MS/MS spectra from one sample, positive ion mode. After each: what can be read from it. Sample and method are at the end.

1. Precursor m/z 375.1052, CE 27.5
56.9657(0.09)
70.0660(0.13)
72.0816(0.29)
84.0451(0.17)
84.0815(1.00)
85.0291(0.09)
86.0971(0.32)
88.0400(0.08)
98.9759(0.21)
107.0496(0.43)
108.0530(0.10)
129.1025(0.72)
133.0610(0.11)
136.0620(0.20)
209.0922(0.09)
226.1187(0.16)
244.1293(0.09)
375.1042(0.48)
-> Fragments with one fitting formula: 136.0620 C5H6N5+, 129.1025 C6H13N2O+, 107.0496 C7H7O+, 88.0400 C3H6NO2+, 86.0971 C5H12N+, 85.0291 C4H5O2+, 84.0815 C5H10N+, 84.0451 C4H6NO+. Possible markers: 136.0620 (protonated adenine), 86.0971 (leucine or isoleucine immonium), 84.0815 (lysine or pipecolate immonium).

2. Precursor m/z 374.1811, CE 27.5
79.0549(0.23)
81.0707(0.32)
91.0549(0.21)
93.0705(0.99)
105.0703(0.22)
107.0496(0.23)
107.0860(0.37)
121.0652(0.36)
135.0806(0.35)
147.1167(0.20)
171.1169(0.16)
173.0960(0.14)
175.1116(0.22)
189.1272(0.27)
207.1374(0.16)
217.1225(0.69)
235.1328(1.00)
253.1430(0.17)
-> Ion C17H28NO8+, likely [M+NH4]+ of C17H24O8; structure open.
Annotated peaks: 235.1328 C14H19O3+ | 217.1225 C14H17O2+ | 189.1272 C13H17O+ | 175.1116 C12H15O+ | 173.0960 C12H13O+ | 171.1169 C13H15+ | 147.1167 C11H15+ | 135.0806 C9H11O+ | 121.0652 C8H9O+ | 107.0860 C8H11+ | 107.0496 C7H7O+ | 105.0703 C8H9+ | 93.0705 C7H9+ | 91.0549 C7H7+ | 81.0707 C6H9+ | 79.0549 C6H7+

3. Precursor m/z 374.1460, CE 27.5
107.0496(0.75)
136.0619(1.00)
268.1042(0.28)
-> Ion C17H20N5O5+, likely [M+H]+ of C17H19N5O5; structure open. Class: Purine nucleosides.
Annotated peaks: 268.1042 C10H14N5O4+ | 107.0496 C7H7O+
Ranked candidates for C17H19N5O5 [M+H]+: 0.30 N6-(4-Hydroxybenzyl)-adenosine, OCC1OC(n2cnc3c(NCc4ccc(O)cc4)ncnc32)C(O)C1O | 0.70 not listed

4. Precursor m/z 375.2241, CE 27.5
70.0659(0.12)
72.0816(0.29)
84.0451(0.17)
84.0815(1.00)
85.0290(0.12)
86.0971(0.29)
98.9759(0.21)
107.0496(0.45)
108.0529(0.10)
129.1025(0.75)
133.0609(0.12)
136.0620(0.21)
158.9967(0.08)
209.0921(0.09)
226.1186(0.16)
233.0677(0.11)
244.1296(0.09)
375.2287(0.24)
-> Tentative composition C16H31N4O6+.
Annotated peaks: 375.2287 C16H31N4O6+ precursor | 244.1296 C10H18N3O4+ | 226.1186 C10H16N3O3+ | 133.0609 C4H9N2O3+ | 129.1025 C6H13N2O+ | 107.0496 C7H7O+ | 86.0971 C5H12N+ | 85.0290 C4H5O2+ | 84.0815 C5H10N+ | 84.0451 C4H6NO+ | 72.0816 C4H10N+ | 70.0659 C4H8N+
Ranked candidates for C16H30N4O6 [M+H]+: 0.15 Lys-Asp-Ile, CCC(C)C(NC(=O)C(CC(=O)O)NC(=O)C(N)CCCCN)C(=O)O | 0.11 Lys-Asp-Leu, CC(C)CC(NC(=O)C(CC(=O)O)NC(=O)C(N)CCCCN)C(=O)O | 0.08 Lys-Glu-Val, CC(C)C(NC(=O)C(CCC(=O)O)NC(=O)C(N)CCCCN)C(=O)O | 0.04 Lys-Val-Glu, CC(C)C(NC(=O)C(N)CCCCN)C(=O)NC(CCC(=O)O)C(=O)O | 0.62 not listed

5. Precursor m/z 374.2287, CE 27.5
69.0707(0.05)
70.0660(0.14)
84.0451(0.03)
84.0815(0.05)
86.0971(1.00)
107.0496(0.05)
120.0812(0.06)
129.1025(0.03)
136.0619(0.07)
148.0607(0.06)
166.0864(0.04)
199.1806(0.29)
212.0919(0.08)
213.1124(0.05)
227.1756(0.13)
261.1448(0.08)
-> [M+H]+ of C17H31N3O6; a weak lead is Ile-Ile-Glu, CCC(C)C(N)C(=O)NC(C(=O)NC(CCC(=O)O)C(=O)O)C(C)CC or something close to it.
Annotated peaks: 261.1448 C11H21N2O5+ | 227.1756 C12H23N2O2+ | 213.1124 C11H17O4+ | 212.0919 C10H14NO4+ | 199.1806 C11H23N2O+ | 148.0607 C5H10NO4+ | 120.0812 C8H10N+ | 107.0496 C7H7O+ | 86.0971 C5H12N+ | 84.0815 C5H10N+ | 70.0660 C4H8N+ | 69.0707 C5H9+
Ranked candidates for C17H31N3O6 [M+H]+: 0.16 Ile-Ile-Glu, CCC(C)C(N)C(=O)NC(C(=O)NC(CCC(=O)O)C(=O)O)C(C)CC | 0.10 Leu-Leu-Glu, CC(C)CC(N)C(=O)NC(CC(C)C)C(=O)NC(CCC(=O)O)C(=O)O | 0.07 Ile-Leu-Glu, CCC(C)C(N)C(=O)NC(CC(C)C)C(=O)NC(CCC(=O)O)C(=O)O | 0.05 Leu-Ile-Glu, CCC(C)C(NC(=O)C(N)CC(C)C)C(=O)NC(CCC(=O)O)C(=O)O | 0.62 not listed

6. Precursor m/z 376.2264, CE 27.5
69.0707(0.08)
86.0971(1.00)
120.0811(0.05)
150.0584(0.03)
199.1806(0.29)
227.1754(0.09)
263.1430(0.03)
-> Candidate ion formulas, none certain: C17H34N3O4S+ (score 0.76, explains 81%); C25H30NO2+ (score 0.15, explains 49%). If right, neutral C17H33N3O4S, [M+H]+. If C17H34N3O4S+: assigned ions: 227.1754 C12H23N2O2+, 199.1806 C11H23N2O+, 120.0811 C8H10N+, 86.0971 C5H12N+, 69.0707 C5H9+.

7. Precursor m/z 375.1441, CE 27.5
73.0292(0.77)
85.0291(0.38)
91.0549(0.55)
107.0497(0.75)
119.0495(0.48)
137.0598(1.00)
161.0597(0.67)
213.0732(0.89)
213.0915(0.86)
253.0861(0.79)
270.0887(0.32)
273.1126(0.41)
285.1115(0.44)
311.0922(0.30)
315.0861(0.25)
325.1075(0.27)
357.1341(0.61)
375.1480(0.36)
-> Ion C20H23O7+, likely [M+H]+ of C20H22O7; structure open.
Annotated peaks: 375.1480 C20H23O7+ precursor | 357.1341 C20H21O6+ | 325.1075 C19H17O5+ | 311.0922 C18H15O5+ | 273.1126 C16H17O4+ | 270.0887 C16H14O4+• | 253.0861 C16H13O3+ | 213.0915 C14H13O2+ | 161.0597 C10H9O2+ | 137.0598 C8H9O2+ | 119.0495 C8H7O+ | 107.0497 C7H7O+ | 91.0549 C7H7+ | 85.0291 C4H5O2+ | 73.0292 C3H5O2+

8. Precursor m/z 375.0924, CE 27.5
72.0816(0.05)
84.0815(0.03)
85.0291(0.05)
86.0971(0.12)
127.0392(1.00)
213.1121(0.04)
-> Fragments with one fitting formula: 127.0392 C6H7O3+, 86.0971 C5H12N+, 85.0291 C4H5O2+. Candidate ion formulas, none certain: C17H16FN4O3S+ (score 0.09, explains 71%).

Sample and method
Organism listed for the study: Bletilla striata
Mass spectrometer: Q Exactive
Study: Reference metabolome of Bletilla striata, several tissues, redundant spectra removed
